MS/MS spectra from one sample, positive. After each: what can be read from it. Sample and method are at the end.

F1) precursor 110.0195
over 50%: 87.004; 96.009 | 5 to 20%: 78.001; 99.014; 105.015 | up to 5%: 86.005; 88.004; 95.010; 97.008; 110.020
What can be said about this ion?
Probably not a sample metabolite as such: magnesium adduct ion, MgC2H4N3O+. A better scan would help confirm this. Estimated probability 0.90. It comes off at 625 s.

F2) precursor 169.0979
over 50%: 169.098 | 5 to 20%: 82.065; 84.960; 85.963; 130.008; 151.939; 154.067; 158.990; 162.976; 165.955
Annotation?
Ion formula probably C8H13N2O2+. A better scan would help confirm this. It comes off at 627 s.

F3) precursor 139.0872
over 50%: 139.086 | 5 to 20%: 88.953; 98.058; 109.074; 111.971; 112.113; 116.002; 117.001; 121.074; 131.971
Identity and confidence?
Ion formula probably C7H11N2O+. A better scan would help confirm this. It comes off at 635 s.

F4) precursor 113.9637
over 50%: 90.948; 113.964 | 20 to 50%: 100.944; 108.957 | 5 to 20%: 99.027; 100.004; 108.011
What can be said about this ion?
Reads as inorganic or metal-containing ion. Estimated probability 0.80. It comes off at 637 s.

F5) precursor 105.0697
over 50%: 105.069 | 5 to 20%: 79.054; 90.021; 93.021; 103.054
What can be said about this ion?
Ion formula probably C8H9+. It comes off at 637 s.

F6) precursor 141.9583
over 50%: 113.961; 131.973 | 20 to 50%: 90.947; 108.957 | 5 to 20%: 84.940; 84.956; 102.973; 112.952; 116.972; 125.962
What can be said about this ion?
Reads as inorganic or metal-containing ion. A better scan would help confirm this. Estimated probability 0.78. It comes off at 640 s.

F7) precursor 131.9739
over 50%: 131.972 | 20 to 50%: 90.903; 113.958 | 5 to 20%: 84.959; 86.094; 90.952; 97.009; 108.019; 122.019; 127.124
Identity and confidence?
Reads as inorganic or metal-containing ion. A better scan would help confirm this. Estimated probability 0.74. It comes off at 643 s.

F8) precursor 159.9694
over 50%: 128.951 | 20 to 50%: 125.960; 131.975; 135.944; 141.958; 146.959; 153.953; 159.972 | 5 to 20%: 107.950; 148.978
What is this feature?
Reads as inorganic or metal-containing ion. Estimated probability 0.80. It comes off at 644 s.

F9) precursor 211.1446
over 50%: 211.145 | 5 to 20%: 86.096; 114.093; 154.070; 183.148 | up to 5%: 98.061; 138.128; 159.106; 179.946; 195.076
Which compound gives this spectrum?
[M+H]+ of C11H18N2O2; a weak lead is Cyclo(proline-leucine), CC(C)CC1NC(=O)C2CCCN2C1=O or something close to it. It comes off at 651 s.

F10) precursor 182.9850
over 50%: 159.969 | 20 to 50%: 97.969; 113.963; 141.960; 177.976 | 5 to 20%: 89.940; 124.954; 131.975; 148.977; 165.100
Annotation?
Reads as inorganic or metal-containing ion. Estimated probability 0.80. It comes off at 652 s.

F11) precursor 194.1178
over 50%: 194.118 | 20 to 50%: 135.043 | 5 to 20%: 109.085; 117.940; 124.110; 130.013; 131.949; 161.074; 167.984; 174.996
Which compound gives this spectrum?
Ion formula probably C11H16NO2+. It comes off at 662 s.

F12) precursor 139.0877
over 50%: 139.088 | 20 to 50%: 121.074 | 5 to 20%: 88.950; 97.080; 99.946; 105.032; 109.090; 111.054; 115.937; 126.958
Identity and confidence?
Tentative formulas, best first: C7H11N2O+ (40% of fragment height). Top candidate: [M+H]+ of C7H10N2O. Assuming C7H11N2O+: assigned ions: 121.074 C7H9N2+, 111.054 C5H7N2O+. It comes off at 662 s.

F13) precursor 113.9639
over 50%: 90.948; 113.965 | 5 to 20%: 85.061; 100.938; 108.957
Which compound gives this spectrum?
Probably not a sample metabolite as such: iron adduct ion, FeC2H4NO+. Estimated probability 0.96. It comes off at 669 s.

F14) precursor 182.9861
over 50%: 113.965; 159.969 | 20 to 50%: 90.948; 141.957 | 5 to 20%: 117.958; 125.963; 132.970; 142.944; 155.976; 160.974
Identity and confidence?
Reads as inorganic or metal-containing ion. A better scan would help confirm this. Estimated probability 0.78. It comes off at 691 s.

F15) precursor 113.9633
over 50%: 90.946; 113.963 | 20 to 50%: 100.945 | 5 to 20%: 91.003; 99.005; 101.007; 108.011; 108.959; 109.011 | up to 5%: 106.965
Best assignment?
Reads as inorganic or metal-containing ion. Estimated probability 0.80. It comes off at 692 s.

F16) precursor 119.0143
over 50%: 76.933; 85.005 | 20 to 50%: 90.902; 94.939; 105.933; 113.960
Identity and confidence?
Reads as inorganic or metal-containing ion. Estimated probability 0.80. It comes off at 693 s.

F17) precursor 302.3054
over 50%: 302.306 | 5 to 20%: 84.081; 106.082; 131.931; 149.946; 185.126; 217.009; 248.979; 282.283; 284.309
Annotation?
Ion formula probably C18H40NO2+. It comes off at 694 s.

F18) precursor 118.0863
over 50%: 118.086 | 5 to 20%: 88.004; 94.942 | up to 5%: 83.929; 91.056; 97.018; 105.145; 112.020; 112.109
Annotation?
Ion formula probably C5H12NO2+. It comes off at 700 s.

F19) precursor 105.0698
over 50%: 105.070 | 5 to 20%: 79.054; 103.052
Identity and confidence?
The ion is C8H9+. A better scan would help confirm this. It comes off at 705 s.

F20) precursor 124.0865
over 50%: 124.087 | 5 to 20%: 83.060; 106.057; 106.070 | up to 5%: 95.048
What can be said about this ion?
Ion formula probably C6H10N3+. It comes off at 711 s.

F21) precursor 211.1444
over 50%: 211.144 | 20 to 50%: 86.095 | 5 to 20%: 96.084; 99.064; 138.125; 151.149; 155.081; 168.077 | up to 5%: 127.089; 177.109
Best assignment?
Likely formula C11H18N2O2 ([M+H]+, ion C11H19N2O2+). It comes off at 715 s.

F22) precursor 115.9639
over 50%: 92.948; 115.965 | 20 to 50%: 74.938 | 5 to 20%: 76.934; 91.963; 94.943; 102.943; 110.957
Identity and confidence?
Reads as inorganic or metal-containing ion. Estimated probability 0.80. It comes off at 723 s.

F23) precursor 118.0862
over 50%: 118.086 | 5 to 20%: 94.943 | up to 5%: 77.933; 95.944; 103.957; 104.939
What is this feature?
Ion formula probably C5H12NO2+. It comes off at 735 s.

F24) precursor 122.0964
over 50%: 105.070 [C8H9+ (NH3 lost)] | 20 to 50%: 122.094 | 5 to 20%: 80.930; 94.041; 99.009; 99.945; 104.992; 106.071; 108.021; 113.964
What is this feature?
The ion is C8H12N+. Likely class: Benzene and substituted derivatives. A better scan would help confirm this. Estimated probability 0.96. It comes off at 742 s.

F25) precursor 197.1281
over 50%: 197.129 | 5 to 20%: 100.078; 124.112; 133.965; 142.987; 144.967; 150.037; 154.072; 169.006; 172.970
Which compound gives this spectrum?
Ion formula probably C10H17N2O2+. It comes off at 750 s.

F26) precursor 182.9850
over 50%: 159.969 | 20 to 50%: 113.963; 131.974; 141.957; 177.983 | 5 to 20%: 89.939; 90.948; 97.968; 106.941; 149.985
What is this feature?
Reads as inorganic or metal-containing ion. Estimated probability 0.80. It comes off at 755 s.

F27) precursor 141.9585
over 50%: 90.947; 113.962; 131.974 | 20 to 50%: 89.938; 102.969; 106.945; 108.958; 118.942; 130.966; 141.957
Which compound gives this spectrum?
Reads as inorganic or metal-containing ion. Estimated probability 0.80. It comes off at 756 s.

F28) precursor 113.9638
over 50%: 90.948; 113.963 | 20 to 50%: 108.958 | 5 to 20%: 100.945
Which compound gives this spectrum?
Probably not a sample metabolite as such: iron adduct ion, FeC2H4NO+. Estimated probability 0.96. It comes off at 759 s.

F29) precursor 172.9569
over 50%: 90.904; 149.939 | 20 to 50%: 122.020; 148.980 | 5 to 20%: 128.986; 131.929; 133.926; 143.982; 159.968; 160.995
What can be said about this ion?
Reads as inorganic or metal-containing ion. Estimated probability 0.80. It comes off at 762 s.

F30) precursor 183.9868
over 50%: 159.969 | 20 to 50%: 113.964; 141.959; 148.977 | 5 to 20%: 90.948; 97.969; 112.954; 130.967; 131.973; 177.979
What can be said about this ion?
Reads as inorganic or metal-containing ion. Estimated probability 0.80. It comes off at 769 s.

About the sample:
Study organism: Escherichia coli
Instrument: maXis 4G
Run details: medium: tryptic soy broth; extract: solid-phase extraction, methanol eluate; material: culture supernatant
Data set: AMG Bloom Attack
